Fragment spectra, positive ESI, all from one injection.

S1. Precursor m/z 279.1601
101.963 | 2; 111.046 | 2; 121.102 | 2; 137.097 | 3; 137.924 | 2;
149.024 | 100 <C8H5O3+>; 176.137 | 2; 183.901 | 2; 186.778 | 2; 261.149 | 2;
279.159 | 14 <precursor>
Assignment: [M+H]+ of C16H22O4; a weak lead is Dibutyl phthalate, CCCCOC(=O)c1ccccc1C(=O)OCCCC or something close to it. Class: Benzene and substituted derivatives. Observed at 17.0 min.
Structure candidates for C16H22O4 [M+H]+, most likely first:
- Dibutyl phthalate, CCCCOC(=O)c1ccccc1C(=O)OCCCC: 0.51
- Diisobutyl phthalate, CC(C)COC(=O)c1ccccc1C(=O)OCC(C)C: 0.07
- MEHP, CCCCC(CC)COC(=O)c1ccccc1C(=O)O: 0.05
- something else: 0.37

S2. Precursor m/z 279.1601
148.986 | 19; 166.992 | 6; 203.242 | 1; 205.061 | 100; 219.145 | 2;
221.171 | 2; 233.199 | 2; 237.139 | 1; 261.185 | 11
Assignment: The ion is C16H23O4+. A better scan would help confirm this. Some main peaks are unassigned, so the spectrum may be mixed. Observed at 17.0 min.

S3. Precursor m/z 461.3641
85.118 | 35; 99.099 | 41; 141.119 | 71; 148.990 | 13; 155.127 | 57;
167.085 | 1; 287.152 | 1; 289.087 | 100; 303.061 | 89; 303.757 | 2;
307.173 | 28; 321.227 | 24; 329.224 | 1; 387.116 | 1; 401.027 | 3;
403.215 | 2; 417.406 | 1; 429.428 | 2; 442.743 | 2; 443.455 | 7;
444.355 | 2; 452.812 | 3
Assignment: Tentative composition C29H49O4+. A better scan would help confirm this. Some main peaks are unassigned, so the spectrum may be mixed. Observed at 17.0 min.

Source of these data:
Species: Homo sapiens
MS platform: LTQ Velos ETD
Run details: material: cerebrospinal fluid; method: LC-MS/MS lipidomics, positive mode; clinical group: reference population, no known metabolic disease
Title: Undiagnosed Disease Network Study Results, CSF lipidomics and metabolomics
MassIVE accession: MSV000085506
